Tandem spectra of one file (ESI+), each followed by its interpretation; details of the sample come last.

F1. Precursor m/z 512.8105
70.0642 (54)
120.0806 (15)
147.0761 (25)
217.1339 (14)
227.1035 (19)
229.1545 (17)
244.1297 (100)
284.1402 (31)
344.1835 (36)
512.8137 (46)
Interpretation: Low-mass fragments fit 120.0806 C8H10N+, 70.0642 C4H8N+. Commonly read as 120.0806 (phenylalanine immonium), 70.0642 (proline immonium), though other structures fit. No formula scored well. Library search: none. tR 5.2 min.

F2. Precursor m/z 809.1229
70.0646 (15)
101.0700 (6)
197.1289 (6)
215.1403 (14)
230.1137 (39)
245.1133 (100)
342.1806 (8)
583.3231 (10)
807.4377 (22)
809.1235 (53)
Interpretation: Low-mass fragments fit 101.0700 C4H9N2O+, 70.0646 C4H8N+. Commonly read as 70.0646 (proline immonium), though other structures fit. No formula scored well. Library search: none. tR 7.3 min.

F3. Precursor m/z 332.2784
81.0696 (16) "C6H9+"
95.0852 (14) "C7H11+"
121.1008 (5) "C9H13+"
314.2689 (43) "C18H36NO3+ (H2O lost)"
332.2794 (100) "C18H38NO4+ (precursor)"
Interpretation: Tentative composition C18H38NO4+. (p = 0.89). tR 8.0 min.

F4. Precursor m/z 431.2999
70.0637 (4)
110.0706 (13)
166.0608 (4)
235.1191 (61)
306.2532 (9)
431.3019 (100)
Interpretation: Low-mass fragments fit 70.0637 C4H8N+. Tentative formulas, best first: C24H39N4O3+ (100% of fragment height). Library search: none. tR 8.5 min.

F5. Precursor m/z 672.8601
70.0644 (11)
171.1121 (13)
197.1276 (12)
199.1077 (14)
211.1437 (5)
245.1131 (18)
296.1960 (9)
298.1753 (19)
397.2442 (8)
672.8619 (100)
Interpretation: Low-mass fragments fit 70.0644 C4H8N+. Commonly read as 70.0644 (proline immonium), though other structures fit. No formula scored well. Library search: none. tR 6.6 min.

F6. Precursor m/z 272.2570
83.0847 (5) "C6H11+"
226.2523 (100) "C15H32N+ (CH2O2 lost)"
227.2556 (15)
272.2578 (33) "C16H34NO2+ (precursor)"
Interpretation: Tentatively 2-aminohexadecanoic acid, CCCCCCCCCCCCCCC(N)C(=O)O or a related isomer (C16H33NO2, [M+H]+). Likely class: Carboxylic acids and derivatives. (p = 0.53). tR 10.3 min.
Candidates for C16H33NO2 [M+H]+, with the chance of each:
- 2-aminohexadecanoic acid, CCCCCCCCCCCCCCC(N)C(=O)O (0.53)
- not listed (0.47)

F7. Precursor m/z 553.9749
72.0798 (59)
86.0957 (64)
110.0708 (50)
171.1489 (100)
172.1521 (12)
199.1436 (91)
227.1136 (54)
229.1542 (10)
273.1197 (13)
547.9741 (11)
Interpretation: Low-mass fragments fit 171.1489 C9H19N2O+, 86.0957 C5H12N+, 72.0798 C4H10N+. Commonly read as 86.0957 (leucine or isoleucine immonium), though other structures fit. No formula scored well. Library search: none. tR 6.6 min.

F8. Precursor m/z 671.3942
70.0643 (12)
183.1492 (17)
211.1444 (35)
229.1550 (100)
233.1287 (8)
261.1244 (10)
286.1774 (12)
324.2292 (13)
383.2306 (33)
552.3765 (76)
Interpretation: Low-mass fragments fit 70.0643 C4H8N+. No formula scored well. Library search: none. tR 5.9 min.

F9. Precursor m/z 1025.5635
169.1331 (11) "C9H17N2O+"
197.1282 (16) "C10H17N2O2+"
344.1817 (16)
441.2500 (9)
455.2657 (15)
554.3348 (15)
583.3250 (30)
682.3936 (31)
926.5001 (8)
1025.5684 (100) "C50H77N10O13+ (precursor)"
Interpretation: Tentative composition C50H77N10O13+. (p = 0.52). tR 5.9 min.

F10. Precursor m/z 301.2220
70.0641 (21) "C4H8N+"
86.0952 (5) "C5H12N+"
90.0543 (2) "C3H8NO2+"
112.0869 (7) "C5H10N3+"
116.0701 (16) "C5H10NO2+"
127.0859 (7) "C6H11N2O+"
130.0971 (5) "C5H12N3O+"
158.0921 (11) "C6H12N3O2+"
242.1753 (5) "C13H24NO3+ (CH5N3 lost)"
301.2228 (100) "C14H29N4O3+ (precursor)"
Interpretation: Tentatively 5-(diaminomethylideneamino)-2-(octanoylamino)pentanoic acid, CCCCCCCC(=O)NC(CCCNC(=N)N)C(=O)O or a related isomer (C14H28N4O3, [M+H]+). This structure is predicted, not taken from a compound database. Likely class: Carboxylic acids and derivatives. (p = 0.58). tR 5.0 min.
Candidates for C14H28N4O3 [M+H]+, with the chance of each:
- 5-(diaminomethylideneamino)-2-(octanoylamino)pentanoic acid, CCCCCCCC(=O)NC(CCCNC(=N)N)C(=O)O (in silico) (0.58)
- not listed (0.42)

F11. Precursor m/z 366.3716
88.0750 (10) "C4H10NO+"
102.0907 (8) "C5H12NO+"
284.2950 (100) "C18H38NO+ (C6H10 lost)"
366.3735 (74) "C24H48NO+ (precursor)"
Interpretation: Likely N-cyclohexyloctadecanamide, CCCCCCCCCCCCCCCCCC(=O)NC1CCCCC1 or a close isomer (C24H47NO, [M+H]+). (p = 0.70). tR 18.5 min.
Candidates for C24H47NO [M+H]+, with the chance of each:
- N-cyclohexyloctadecanamide, CCCCCCCCCCCCCCCCCC(=O)NC1CCCCC1 (0.70)
- not listed (0.30)

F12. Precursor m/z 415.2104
70.0641 (8)
115.0857 (16)
119.0847 (100) "C9H11+"
135.0791 (10) "C9H11O+"
395.3255 (5)
413.3378 (11)
Interpretation: [M+H-H2O]+ of C24H32O7; best candidate, uncertain: Schizandrin, COc1cc2c(c(OC)c1OC)-c1c(cc(OC)c(OC)c1OC)CC(C)(O)C(C)C2. (p = 0.52). tR 10.3 min.

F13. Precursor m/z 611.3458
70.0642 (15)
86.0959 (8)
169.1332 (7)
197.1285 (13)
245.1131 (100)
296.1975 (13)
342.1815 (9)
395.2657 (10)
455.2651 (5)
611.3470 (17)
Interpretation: Low-mass fragments fit 169.1332 C9H17N2O+, 86.0959 C5H12N+, 70.0642 C4H8N+. Commonly read as 70.0642 (proline immonium), though other structures fit. No formula scored well. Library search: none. tR 6.6 min.

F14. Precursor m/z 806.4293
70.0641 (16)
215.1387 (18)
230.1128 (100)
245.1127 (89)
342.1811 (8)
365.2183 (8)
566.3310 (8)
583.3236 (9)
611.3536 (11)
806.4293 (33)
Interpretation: Low-mass fragments fit 70.0641 C4H8N+. Commonly read as 70.0641 (proline immonium), though other structures fit. No formula scored well. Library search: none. tR 7.4 min.

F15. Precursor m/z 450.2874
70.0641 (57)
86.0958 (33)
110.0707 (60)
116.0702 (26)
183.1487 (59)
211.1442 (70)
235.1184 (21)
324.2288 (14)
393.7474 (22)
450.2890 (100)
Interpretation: Low-mass fragments fit 116.0702 C5H10NO2+, 86.0958 C5H12N+, 70.0641 C4H8N+. Commonly read as 86.0958 (leucine or isoleucine immonium), 70.0641 (proline immonium), though other structures fit. No formula scored well. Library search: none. tR 5.8 min.

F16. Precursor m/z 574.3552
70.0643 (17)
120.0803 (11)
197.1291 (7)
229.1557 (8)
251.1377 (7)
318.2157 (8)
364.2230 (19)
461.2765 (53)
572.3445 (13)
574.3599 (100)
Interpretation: Low-mass fragments fit 120.0803 C8H10N+, 70.0643 C4H8N+. Commonly read as 120.0803 (phenylalanine immonium), 70.0643 (proline immonium), though other structures fit. No formula scored well. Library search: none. tR 5.9 min.

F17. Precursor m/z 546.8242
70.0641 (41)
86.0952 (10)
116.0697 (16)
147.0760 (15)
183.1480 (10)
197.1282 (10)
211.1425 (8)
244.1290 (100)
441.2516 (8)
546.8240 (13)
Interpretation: Low-mass fragments fit 116.0697 C5H10NO2+, 86.0952 C5H12N+, 70.0641 C4H8N+. Commonly read as 70.0641 (proline immonium), though other structures fit. No formula scored well. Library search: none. tR 6.5 min.

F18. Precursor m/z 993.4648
230.0772 (9)
233.1284 (31) "C13H17N2O2+"
247.1041 (9) "C9H11N8O+"
261.1232 (53) "C14H17N2O3+"
279.1340 (10)
358.1359 (47)
376.1872 (31)
505.2052 (25)
618.2897 (10)
993.4683 (100) "C47H65N10O14+ (precursor)"
Interpretation: Tentative composition C47H65N10O14+. (p = 0.56). tR 5.7 min.

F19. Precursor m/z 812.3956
70.0641 (5) "C4H8N+"
211.1454 (8)
229.1547 (15)
552.3761 (10)
699.3130 (11)
812.3965 (100) "C41H55N7NaO9+ (precursor)"
Interpretation: Tentatively CCC(C)C(NC(=O)C1CCCN1C(=O)CNC(=O)C1CCCN1C(=O)C(Cc1ccccc1)NC(=O)C1CCCN1C(=O)C(N)Cc1ccc(O)cc1)C(=O)O or a related isomer (C41H55N7O9, [M+Na]+). Another ion of the same compound would help confirm this. (p = 0.53). tR 5.9 min.

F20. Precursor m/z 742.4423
70.0641 (61) "C4H8N+"
116.0704 (19) "C5H10NO2+"
155.0811 (34) "C7H11N2O2+"
183.1488 (66)
211.1437 (66) "C11H19N2O2+"
233.1280 (90) "C13H17N2O2+"
261.1227 (29) "C14H17N2O3+"
376.1862 (50)
632.3087 (35)
742.4438 (100) "C38H60N7O8+ (precursor)"
Interpretation: Tentatively CCC(C)C(NC(=O)C1CCCN1C(=O)C(Cc1ccccc1)NC(=O)C1CCCN1C(=O)CN)C(=O)NC(CC(C)C)C(=O)NC(C(=O)O)C(C)C or a related isomer (C38H59N7O8, [M+H]+). (p = 0.50). tR 6.7 min.
Candidates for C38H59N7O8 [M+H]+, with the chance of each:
- CCC(C)C(NC(=O)C(NC(=O)C1CCCN1C(=O)C(Cc1ccccc1)NC(=O)C1CCCN1C(=O)CN)C(C)CC)C(=O)NC(C(=O)O)C(C)C (0.27)
- CCC(C)C(NC(=O)C1CCCN1C(=O)C(Cc1ccccc1)NC(=O)C1CCCN1C(=O)CN)C(=O)NC(CC(C)C)C(=O)NC(C(=O)O)C(C)C (0.10)
- not listed (0.63)

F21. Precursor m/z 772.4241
70.0641 (24) "C4H8N+"
120.0804 (15) "C8H10N+"
155.0814 (40) "C7H11N2O2+"
183.1489 (56)
211.1440 (59) "C11H19N2O2+"
227.1030 (22) "C11H11N6+"
229.1542 (31) "C11H21N2O3+"
261.1434 (15)
284.1395 (15)
772.4247 (100) "C38H58N7O10+ (precursor)"
Interpretation: Tentative composition C38H58N7O10+. (p = 0.51). tR 5.8 min.

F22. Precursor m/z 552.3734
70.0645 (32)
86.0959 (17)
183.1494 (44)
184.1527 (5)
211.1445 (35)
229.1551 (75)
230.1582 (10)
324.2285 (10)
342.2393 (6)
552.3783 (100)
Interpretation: Low-mass fragments fit 86.0959 C5H12N+, 70.0645 C4H8N+. Commonly read as 86.0959 (leucine or isoleucine immonium), 70.0645 (proline immonium), though other structures fit. No formula scored well. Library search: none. tR 5.9 min.

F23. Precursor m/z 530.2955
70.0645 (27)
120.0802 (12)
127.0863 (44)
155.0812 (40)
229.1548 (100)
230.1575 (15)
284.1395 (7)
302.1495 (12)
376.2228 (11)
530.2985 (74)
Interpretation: Low-mass fragments fit 127.0863 C6H11N2O+, 120.0802 C8H10N+, 70.0645 C4H8N+. Commonly read as 70.0645 (proline immonium), though other structures fit. No formula scored well. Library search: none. tR 5.1 min.

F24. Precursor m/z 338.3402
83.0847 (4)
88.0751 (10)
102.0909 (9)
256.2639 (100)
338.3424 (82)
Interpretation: Composition C22H44NO+; not identified further. tR 17.2 min.

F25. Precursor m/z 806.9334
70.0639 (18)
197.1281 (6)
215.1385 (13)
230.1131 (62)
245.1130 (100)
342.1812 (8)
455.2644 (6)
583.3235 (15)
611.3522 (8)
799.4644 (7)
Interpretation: Low-mass fragments fit 70.0639 C4H8N+. Commonly read as 70.0639 (proline immonium), though other structures fit. No formula scored well. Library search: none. tR 7.4 min.

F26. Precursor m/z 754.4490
70.0645 (23) "C4H8N+"
169.1332 (28) "C9H17N2O+"
183.1487 (9)
197.1285 (75) "C10H17N2O2+"
215.1388 (16) "C10H19N2O3+"
229.1549 (17) "C11H21N2O3+"
263.1386 (72) "C14H19N2O3+"
296.1972 (63)
360.1924 (98)
754.4495 (100) "C39H60N7O8+ (precursor)"
Interpretation: Likely formula C39H59N7O8 ([M+H]+, ion C39H60N7O8+). Likely class: Polypeptides. (p = 0.89). tR 5.9 min.
Candidates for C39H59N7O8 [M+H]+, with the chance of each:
- CC(C)C(N)C(=O)N1CCCC1C(=O)NC(C(=O)NC(C(=O)N1CCCC1C(=O)N1CCCC1C(=O)NC(Cc1ccccc1)C(=O)O)C(C)C)C(C)C (in silico) (0.12)
- not listed (0.88)

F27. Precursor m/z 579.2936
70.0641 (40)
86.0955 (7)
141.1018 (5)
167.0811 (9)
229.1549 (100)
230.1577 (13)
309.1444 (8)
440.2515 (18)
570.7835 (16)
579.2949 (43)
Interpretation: Low-mass fragments fit 141.1018 C7H13N2O+, 86.0955 C5H12N+, 70.0641 C4H8N+. Commonly read as 70.0641 (proline immonium), though other structures fit. No formula scored well. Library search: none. tR 5.9 min.

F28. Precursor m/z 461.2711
70.0642 (39) "C4H8N+"
86.0955 (7) "C5H12N+"
120.0802 (9) "C8H10N+"
197.1279 (10)
245.1132 (30)
251.1366 (22)
263.1375 (10) "C14H19N2O3+"
364.2209 (25)
459.2593 (11)
461.2723 (100) "C22H38N4NaO5+ (precursor)"
Interpretation: Tentative composition C22H38N4NaO5+. (p = 0.51). tR 4.6 min.

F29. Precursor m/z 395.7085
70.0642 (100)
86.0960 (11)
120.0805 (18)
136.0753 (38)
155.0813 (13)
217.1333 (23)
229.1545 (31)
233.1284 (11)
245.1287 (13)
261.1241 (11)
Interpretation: Low-mass fragments fit 136.0753 C8H10NO+, 120.0805 C8H10N+, 86.0960 C5H12N+, 70.0642 C4H8N+. Commonly read as 136.0753 (tyrosine immonium), 120.0805 (phenylalanine immonium), 70.0642 (proline immonium), though other structures fit. No formula scored well. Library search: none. tR 5.8 min.

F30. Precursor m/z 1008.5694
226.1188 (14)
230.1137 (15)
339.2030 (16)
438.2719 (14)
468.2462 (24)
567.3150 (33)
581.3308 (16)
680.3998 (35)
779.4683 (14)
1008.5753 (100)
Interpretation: No formula scored well. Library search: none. tR 5.2 min.

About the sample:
Source: Burkholderia multivorans
Acquired on: impact II
Medium: LB
Strain: ATCC17616
Time: 24 h
Extract: solid-phase extraction
Project: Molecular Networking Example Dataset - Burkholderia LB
Keywords: Burkholderia, ornibactin
